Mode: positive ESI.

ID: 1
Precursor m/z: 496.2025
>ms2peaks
m/z 97.028 intensiteit 217 "C5H5O2+"
m/z 153.058 intensiteit 159
m/z 163.060 intensiteit 145 "C6H11O5+"
m/z 167.069 intensiteit 247 "C9H11O3+"
m/z 170.057 intensiteit 207
m/z 185.082 intensiteit 1000 "C9H13O4+"
m/z 186.083 intensiteit 171
m/z 194.055 intensiteit 182
m/z 209.082 intensiteit 346 "C11H13O4+"
m/z 227.090 intensiteit 302 "C11H15O5+"
m/z 251.093 intensiteit 170
m/z 281.104 intensiteit 205
m/z 318.128 intensiteit 168
m/z 347.131 intensiteit 313 "C15H23O9+ (loss of C5H11NO4)"
Annotation: [M+NH4]+ of C20H30O13; probably Kelampayoside A, COc1cc(OC2OC(COC3OCC(O)(CO)C3O)C(O)C(O)C2O)cc(OC)c1OC or a near isomer. It comes off at 134 s.
Ranked candidates for C20H30O13 [M+NH4]+: Kelampayoside A, COc1cc(OC2OC(COC3OCC(O)(CO)C3O)C(O)C(O)C2O)cc(OC)c1OC (0.20); COc1cc(OC2OC(COC3OCC(O)C(O)C3O)C(O)C(O)C2O)cc(OC)c1OC (0.11); COc1cc(OC2OC(COC3OC(CO)C(O)C3O)C(O)C(O)C2O)cc(OC)c1OC (0.05); none of these (0.64)

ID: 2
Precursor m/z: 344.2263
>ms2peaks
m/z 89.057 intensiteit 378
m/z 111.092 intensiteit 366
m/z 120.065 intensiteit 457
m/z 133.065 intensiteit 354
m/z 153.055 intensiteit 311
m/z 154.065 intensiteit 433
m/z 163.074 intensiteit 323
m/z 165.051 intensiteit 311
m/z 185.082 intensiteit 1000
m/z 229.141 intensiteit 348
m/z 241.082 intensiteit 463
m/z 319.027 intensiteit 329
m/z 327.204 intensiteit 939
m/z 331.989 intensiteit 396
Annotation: Composition C14H34NO8+; not identified further. This scan alone may not settle the call. It comes off at 138 s.

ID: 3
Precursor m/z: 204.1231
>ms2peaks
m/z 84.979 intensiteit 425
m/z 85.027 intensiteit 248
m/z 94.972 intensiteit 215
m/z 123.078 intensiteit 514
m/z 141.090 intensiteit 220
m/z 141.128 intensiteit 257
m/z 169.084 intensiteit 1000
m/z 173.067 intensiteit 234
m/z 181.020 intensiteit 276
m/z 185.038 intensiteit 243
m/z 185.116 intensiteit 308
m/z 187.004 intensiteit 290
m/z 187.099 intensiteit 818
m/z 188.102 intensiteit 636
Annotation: Tentative composition C9H18NO4+. Much of the strong signal is not assigned to this ion. It comes off at 152 s.

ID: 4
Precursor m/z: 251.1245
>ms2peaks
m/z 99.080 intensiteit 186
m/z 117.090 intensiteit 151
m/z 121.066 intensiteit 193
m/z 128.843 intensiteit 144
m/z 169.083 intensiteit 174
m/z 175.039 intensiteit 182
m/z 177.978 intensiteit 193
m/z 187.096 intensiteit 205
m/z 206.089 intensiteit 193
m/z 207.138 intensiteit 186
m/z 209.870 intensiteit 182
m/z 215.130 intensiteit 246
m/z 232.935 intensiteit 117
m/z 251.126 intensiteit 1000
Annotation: Tentative composition C12H20NaO4+. This scan alone may not settle the call. It comes off at 147 s.

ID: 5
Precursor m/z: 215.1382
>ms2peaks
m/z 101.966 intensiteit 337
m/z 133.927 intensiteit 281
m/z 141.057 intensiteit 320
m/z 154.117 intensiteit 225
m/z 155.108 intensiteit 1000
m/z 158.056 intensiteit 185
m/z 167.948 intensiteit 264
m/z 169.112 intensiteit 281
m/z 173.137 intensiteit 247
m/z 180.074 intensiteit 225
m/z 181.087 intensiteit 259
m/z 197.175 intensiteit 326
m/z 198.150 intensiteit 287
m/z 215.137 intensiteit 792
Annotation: Composition C10H19N2O3+; not identified further. This scan alone may not settle the call. Much of the strong signal is not assigned to this ion. It comes off at 157 s.

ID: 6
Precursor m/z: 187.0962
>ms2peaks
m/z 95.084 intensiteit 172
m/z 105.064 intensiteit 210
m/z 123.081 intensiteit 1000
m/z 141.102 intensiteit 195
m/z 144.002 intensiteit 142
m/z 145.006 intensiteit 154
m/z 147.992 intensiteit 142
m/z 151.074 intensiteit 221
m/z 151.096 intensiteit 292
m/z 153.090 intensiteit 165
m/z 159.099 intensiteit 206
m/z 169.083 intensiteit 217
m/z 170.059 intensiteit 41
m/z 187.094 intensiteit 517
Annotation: Ion C9H15O4+, likely [M+H]+ of C9H14O4; structure open. It comes off at 152 s.

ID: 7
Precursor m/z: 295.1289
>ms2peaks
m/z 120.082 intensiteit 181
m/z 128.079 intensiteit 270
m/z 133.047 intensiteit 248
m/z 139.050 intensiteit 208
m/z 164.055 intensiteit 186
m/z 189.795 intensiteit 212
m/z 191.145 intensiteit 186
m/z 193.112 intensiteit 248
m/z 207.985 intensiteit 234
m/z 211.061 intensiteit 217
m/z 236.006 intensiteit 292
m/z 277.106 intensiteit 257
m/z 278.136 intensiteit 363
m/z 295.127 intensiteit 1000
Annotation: Tentative composition C14H19N2O5+. Another ion of the same compound would help confirm this. It comes off at 158 s.

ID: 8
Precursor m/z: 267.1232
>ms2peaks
m/z 107.054 intensiteit 107
m/z 107.085 intensiteit 95 "C8H11+ (loss of C6H8O5)"
m/z 111.077 intensiteit 98
m/z 115.077 intensiteit 132
m/z 159.097 intensiteit 114
m/z 170.075 intensiteit 107
m/z 171.076 intensiteit 107
m/z 173.063 intensiteit 101
m/z 187.076 intensiteit 97 "C12H11O2+ (loss of C2H8O3)"
m/z 219.103 intensiteit 123 "C13H15O3+ (loss of CH4O2)"
m/z 249.111 intensiteit 1000 "C14H17O4+ (loss of H2O)"
m/z 249.145 intensiteit 103
m/z 250.115 intensiteit 207
m/z 251.191 intensiteit 117
Annotation: Ion C14H19O5+, likely [M+H]+ of C14H18O5; structure open. It comes off at 165 s.

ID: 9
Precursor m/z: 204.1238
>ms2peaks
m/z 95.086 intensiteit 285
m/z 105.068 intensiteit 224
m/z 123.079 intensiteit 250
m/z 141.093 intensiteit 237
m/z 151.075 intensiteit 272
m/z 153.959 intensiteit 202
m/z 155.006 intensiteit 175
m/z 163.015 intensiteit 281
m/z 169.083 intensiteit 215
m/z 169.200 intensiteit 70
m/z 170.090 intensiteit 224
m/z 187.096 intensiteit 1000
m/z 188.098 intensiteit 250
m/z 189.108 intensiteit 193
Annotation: Composition C9H18NO4+; not identified further. This scan alone may not settle the call. It comes off at 150 s.

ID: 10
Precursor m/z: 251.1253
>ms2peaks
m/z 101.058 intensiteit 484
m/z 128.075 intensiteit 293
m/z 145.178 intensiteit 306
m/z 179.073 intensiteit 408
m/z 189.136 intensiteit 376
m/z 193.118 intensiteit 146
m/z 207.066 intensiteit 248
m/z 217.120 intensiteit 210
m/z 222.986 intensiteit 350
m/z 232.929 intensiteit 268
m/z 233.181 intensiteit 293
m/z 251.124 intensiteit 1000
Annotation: Tentative composition C12H20NaO4+. This scan alone may not settle the call. Much of the strong signal is not assigned to this ion. It comes off at 149 s.

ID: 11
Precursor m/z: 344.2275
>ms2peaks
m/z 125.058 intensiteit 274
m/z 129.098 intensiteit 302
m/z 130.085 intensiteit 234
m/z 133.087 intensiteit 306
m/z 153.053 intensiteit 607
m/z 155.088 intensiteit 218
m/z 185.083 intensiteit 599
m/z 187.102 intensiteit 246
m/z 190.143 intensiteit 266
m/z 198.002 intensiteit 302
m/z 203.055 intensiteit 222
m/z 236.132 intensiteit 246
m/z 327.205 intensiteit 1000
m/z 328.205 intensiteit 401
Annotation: Composition C14H34NO8+; not identified further. This scan alone may not settle the call. It comes off at 135 s.

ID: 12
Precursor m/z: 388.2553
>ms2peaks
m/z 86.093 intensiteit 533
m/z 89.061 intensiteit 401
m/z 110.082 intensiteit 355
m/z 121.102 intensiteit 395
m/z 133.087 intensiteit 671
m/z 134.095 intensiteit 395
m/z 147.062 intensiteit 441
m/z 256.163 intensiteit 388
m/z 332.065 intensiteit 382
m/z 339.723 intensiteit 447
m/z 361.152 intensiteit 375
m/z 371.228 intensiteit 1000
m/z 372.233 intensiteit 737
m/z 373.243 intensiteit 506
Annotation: Tentative composition C16H38NO9+. This scan alone may not settle the call. It comes off at 145 s.

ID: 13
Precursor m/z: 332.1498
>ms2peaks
m/z 122.033 intensiteit 291
m/z 136.070 intensiteit 201
m/z 137.060 intensiteit 615 "C8H9O2+ (loss of C10H13NO3)"
m/z 149.060 intensiteit 1000 "C9H9O2+ (loss of C9H13NO3)"
m/z 150.074 intensiteit 313 "C5H12NO4+ (loss of C13H10O)"
m/z 159.080 intensiteit 207 "C11H11O+ (loss of C7H11NO4)"
m/z 165.072 intensiteit 285
m/z 167.069 intensiteit 458 "C9H11O3+ (loss of C9H11NO2)"
m/z 219.061 intensiteit 274
m/z 264.994 intensiteit 279
m/z 281.128 intensiteit 274
m/z 288.101 intensiteit 285
m/z 291.027 intensiteit 207
m/z 317.301 intensiteit 229
Annotation: Ion C18H22NO5+, likely [M+H]+ of C18H21NO5; structure open. This scan alone may not settle the call. It comes off at 132 s.

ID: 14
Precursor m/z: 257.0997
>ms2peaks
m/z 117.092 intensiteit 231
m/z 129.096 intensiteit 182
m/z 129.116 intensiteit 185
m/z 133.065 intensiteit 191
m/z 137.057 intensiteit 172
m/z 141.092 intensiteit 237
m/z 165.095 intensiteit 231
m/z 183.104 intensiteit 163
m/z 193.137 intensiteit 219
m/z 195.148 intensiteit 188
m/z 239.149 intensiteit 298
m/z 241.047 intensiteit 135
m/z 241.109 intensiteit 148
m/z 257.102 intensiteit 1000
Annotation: Composition C10H18NaO6+; not identified further. Another ion of the same compound would help confirm this. It comes off at 142 s.

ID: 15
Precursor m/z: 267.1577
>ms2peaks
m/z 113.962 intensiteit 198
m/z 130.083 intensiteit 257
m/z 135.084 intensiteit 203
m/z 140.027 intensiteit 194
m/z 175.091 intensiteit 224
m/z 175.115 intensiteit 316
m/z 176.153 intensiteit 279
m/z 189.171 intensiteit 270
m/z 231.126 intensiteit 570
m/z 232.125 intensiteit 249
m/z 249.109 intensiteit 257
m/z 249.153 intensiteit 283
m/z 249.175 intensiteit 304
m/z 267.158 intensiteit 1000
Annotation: Tentative composition C15H23O4+. This scan alone may not settle the call. Much of the strong signal is not assigned to this ion. It comes off at 161 s.

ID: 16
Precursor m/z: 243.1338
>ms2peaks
m/z 129.062 intensiteit 217
m/z 132.101 intensiteit 403 "C6H14NO2+ (loss of C5H5NO2)"
m/z 133.100 intensiteit 190 "C10H13+ (loss of CH6N2O4)"
m/z 141.910 intensiteit 127
m/z 159.971 intensiteit 303
m/z 161.107 intensiteit 375 "C10H13N2+ (loss of CH6O4)"
m/z 167.113 intensiteit 217
m/z 169.086 intensiteit 145 "C9H13O3+ (loss of C2H6N2O)"
m/z 189.125 intensiteit 208 "C8H17N2O3+ (loss of C3H2O)"
m/z 197.130 intensiteit 1000 "C10H17N2O2+ (loss of CH2O2)"
m/z 207.135 intensiteit 213
m/z 208.137 intensiteit 167
m/z 225.111 intensiteit 244
m/z 243.135 intensiteit 611 "C11H19N2O4+ (precursor)"
Annotation: Ion C11H19N2O4+, likely [M+H]+ of C11H18N2O4; structure open. It comes off at 150 s.
Ranked candidates for C11H18N2O4 [M+H]+: Pyroglutamylleucine, CC(C)CC(NC(=O)C1CCC(=O)N1)C(=O)O (0.30); PyroglutamylIsoleucine, CCC(C)C(NC(=O)C1CCC(=O)N1)C(=O)O (0.04); none of these (0.66)

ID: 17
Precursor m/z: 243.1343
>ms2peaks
m/z 84.044 intensiteit 283 "C4H6NO+ (loss of C7H13NO3)"
m/z 86.099 intensiteit 157
m/z 93.069 intensiteit 91 "C7H9+ (loss of C4H10N2O4)"
m/z 105.036 intensiteit 91
m/z 113.081 intensiteit 118
m/z 123.118 intensiteit 101 "C9H15+ (loss of C2H4N2O4)"
m/z 129.067 intensiteit 119 "C5H9N2O2+ (loss of C6H10O2)"
m/z 132.102 intensiteit 505 "C6H14NO2+ (loss of C5H5NO2)"
m/z 184.104 intensiteit 100
m/z 197.129 intensiteit 751 "C10H17N2O2+ (loss of CH2O2)"
m/z 207.132 intensiteit 98
m/z 221.066 intensiteit 105
m/z 225.123 intensiteit 232 "C11H17N2O3+ (loss of H2O)"
m/z 243.134 intensiteit 1000 "C11H19N2O4+ (precursor)"
Annotation: Ion C11H19N2O4+, likely [M+H]+ of C11H18N2O4; structure open. Class: Carboxylic acids and derivatives. It comes off at 148 s.
Ranked candidates for C11H18N2O4 [M+H]+: Pyroglutamylleucine, CC(C)CC(NC(=O)C1CCC(=O)N1)C(=O)O (0.38); PyroglutamylIsoleucine, CCC(C)C(NC(=O)C1CCC(=O)N1)C(=O)O (0.16); 2-[(5-oxopyrrolidine-2-carbonyl)amino]hexanoic acid, CCCCC(NC(=O)C1CCC(=O)N1)C(=O)O (0.05); none of these (0.41)

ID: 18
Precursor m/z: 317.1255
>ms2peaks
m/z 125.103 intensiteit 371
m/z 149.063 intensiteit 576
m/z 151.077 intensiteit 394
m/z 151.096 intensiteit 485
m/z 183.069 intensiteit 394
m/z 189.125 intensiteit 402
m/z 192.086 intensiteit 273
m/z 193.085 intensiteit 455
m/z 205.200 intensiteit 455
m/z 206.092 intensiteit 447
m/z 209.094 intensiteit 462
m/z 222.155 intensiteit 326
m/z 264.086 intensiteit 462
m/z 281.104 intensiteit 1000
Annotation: Tentative composition C14H21O8+. This scan alone may not settle the call. It comes off at 136 s.

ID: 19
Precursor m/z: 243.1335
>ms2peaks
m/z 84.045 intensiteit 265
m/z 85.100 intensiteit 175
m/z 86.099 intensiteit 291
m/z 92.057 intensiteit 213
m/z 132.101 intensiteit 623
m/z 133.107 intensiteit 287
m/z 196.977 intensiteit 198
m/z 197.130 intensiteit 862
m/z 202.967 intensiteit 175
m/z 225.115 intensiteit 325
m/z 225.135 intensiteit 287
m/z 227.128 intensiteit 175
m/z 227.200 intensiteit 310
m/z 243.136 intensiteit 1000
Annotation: Tentative composition C11H19N2O4+. It comes off at 141 s.

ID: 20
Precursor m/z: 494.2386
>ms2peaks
m/z 109.032 intensiteit 194
m/z 141.168 intensiteit 170
m/z 180.085 intensiteit 377 "C6H14NO5+"
m/z 211.074 intensiteit 733 "C14H11O2+"
m/z 261.122 intensiteit 186
m/z 279.137 intensiteit 854
m/z 280.144 intensiteit 1000
m/z 297.148 intensiteit 396 "C19H21O3+ (loss of C6H15NO6)"
m/z 298.151 intensiteit 372 "C11H24NO8+ (loss of C14H12O)"
m/z 315.156 intensiteit 933 "C19H23O4+ (loss of C6H13NO5)"
m/z 316.164 intensiteit 224
m/z 329.133 intensiteit 272
m/z 442.278 intensiteit 172
m/z 459.159 intensiteit 183
Annotation: Tentative composition C25H36NO9+. It comes off at 167 s.

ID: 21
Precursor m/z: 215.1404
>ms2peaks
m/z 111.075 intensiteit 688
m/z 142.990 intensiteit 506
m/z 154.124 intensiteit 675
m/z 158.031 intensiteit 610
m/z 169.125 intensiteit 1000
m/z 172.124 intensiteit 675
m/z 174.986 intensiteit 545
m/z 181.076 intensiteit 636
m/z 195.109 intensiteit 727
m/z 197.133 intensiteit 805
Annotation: Tentative composition C10H19N2O3+. This scan alone may not settle the call. Much of the strong signal is not assigned to this ion. It comes off at 161 s.

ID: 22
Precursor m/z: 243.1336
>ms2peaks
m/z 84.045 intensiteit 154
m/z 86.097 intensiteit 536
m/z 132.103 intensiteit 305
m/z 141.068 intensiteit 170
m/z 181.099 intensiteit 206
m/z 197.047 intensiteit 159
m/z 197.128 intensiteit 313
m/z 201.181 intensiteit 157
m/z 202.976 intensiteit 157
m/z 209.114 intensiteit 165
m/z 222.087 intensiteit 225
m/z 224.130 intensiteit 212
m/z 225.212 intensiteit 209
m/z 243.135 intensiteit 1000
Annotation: Ion C11H19N2O4+, likely [M+H]+ of C11H18N2O4; structure open. It comes off at 146 s.

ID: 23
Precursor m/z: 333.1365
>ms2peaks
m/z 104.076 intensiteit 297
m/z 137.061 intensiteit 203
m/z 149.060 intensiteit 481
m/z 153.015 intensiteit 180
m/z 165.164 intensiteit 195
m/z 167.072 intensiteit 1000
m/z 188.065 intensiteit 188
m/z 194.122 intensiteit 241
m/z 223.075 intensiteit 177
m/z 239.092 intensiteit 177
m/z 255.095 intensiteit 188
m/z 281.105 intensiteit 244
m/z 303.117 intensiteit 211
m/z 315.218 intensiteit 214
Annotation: Tentative composition C18H21O6+. This scan alone may not settle the call. It comes off at 141 s.

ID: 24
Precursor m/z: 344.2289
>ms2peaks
m/z 89.059 intensiteit 133 "C4H9O2+"
m/z 112.073 intensiteit 131
m/z 121.849 intensiteit 141
m/z 133.097 intensiteit 174
m/z 149.092 intensiteit 141
m/z 153.050 intensiteit 119
m/z 163.083 intensiteit 188
m/z 185.081 intensiteit 376 "C9H13O4+ (loss of C5H21NO4)"
m/z 205.088 intensiteit 121
m/z 214.128 intensiteit 137
m/z 228.130 intensiteit 147
m/z 327.203 intensiteit 1000 "C14H31O8+ (loss of NH3)"
m/z 327.264 intensiteit 127
m/z 344.232 intensiteit 213
Annotation: Best structure, with high confidence: heptaethylene glycol, OCCOCCOCCOCCOCCOCCOCCO (C14H30O8, [M+NH4]+). This scan alone may not settle the call. It comes off at 142 s.
Ranked candidates for C14H30O8 [M+NH4]+: heptaethylene glycol, OCCOCCOCCOCCOCCOCCOCCO (0.91); none of these (0.09)

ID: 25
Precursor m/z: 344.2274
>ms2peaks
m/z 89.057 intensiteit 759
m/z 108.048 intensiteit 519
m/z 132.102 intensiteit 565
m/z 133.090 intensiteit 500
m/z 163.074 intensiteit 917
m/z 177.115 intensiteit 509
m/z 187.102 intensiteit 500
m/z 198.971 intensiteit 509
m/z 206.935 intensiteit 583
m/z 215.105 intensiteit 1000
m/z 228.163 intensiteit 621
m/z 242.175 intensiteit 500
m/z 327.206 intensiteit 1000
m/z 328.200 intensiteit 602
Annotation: Composition C14H34NO8+; not identified further. This scan alone may not settle the call. Much of the strong signal is not assigned to this ion. It comes off at 144 s.

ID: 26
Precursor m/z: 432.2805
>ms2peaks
m/z 85.025 intensiteit 185
m/z 89.058 intensiteit 523 "C4H9O2+"
m/z 117.090 intensiteit 198 "C6H13O2+"
m/z 133.088 intensiteit 164
m/z 134.090 intensiteit 252
m/z 216.102 intensiteit 201 "C13H14NO2+"
m/z 221.140 intensiteit 272 "C10H21O5+"
m/z 222.146 intensiteit 164
m/z 280.945 intensiteit 164
m/z 285.082 intensiteit 174
m/z 343.117 intensiteit 168
m/z 415.253 intensiteit 1000 "C18H39O10+ (loss of NH3)"
m/z 416.250 intensiteit 262 "C17H38NO10+ (loss of CH4)"
m/z 432.282 intensiteit 440 "C18H42NO10+ (precursor)"
Annotation: Tentative composition C18H42NO10+. Another ion of the same compound would help confirm this. It comes off at 158 s.

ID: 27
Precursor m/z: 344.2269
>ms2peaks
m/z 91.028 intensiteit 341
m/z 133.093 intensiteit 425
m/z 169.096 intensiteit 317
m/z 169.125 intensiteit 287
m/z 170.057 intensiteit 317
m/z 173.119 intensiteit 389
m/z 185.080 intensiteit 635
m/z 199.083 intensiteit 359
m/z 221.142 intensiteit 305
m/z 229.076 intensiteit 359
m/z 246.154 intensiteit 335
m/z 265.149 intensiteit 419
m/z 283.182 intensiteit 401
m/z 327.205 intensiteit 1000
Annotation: Tentative composition C14H34NO8+. This scan alone may not settle the call. Much of the strong signal is not assigned to this ion. It comes off at 140 s.

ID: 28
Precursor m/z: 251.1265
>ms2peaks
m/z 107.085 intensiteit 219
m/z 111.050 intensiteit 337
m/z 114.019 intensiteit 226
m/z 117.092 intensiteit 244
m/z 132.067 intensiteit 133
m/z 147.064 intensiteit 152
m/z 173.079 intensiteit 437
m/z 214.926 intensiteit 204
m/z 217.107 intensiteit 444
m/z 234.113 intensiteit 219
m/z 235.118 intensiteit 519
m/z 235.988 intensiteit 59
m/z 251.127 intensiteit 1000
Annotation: Tentative composition C12H20NaO4+. This scan alone may not settle the call. It comes off at 143 s.

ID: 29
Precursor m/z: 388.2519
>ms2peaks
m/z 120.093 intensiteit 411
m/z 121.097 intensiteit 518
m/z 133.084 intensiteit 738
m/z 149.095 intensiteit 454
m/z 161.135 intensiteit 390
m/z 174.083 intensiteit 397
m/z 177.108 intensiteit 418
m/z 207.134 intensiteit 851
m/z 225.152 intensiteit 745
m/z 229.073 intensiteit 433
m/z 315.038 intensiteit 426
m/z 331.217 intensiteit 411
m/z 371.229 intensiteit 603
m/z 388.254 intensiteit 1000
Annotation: Tentative composition C16H38NO9+. This scan alone may not settle the call. Much of the strong signal is not assigned to this ion. It comes off at 148 s.

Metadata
Source: Homo sapiens
Instrument: maXis
Treatment: common beauty products applied
Time: week 6.5
Method: C18 positive ESI, maXis Q-TOF
Clinical group: healthy
Material: skin swab, Foot
Title: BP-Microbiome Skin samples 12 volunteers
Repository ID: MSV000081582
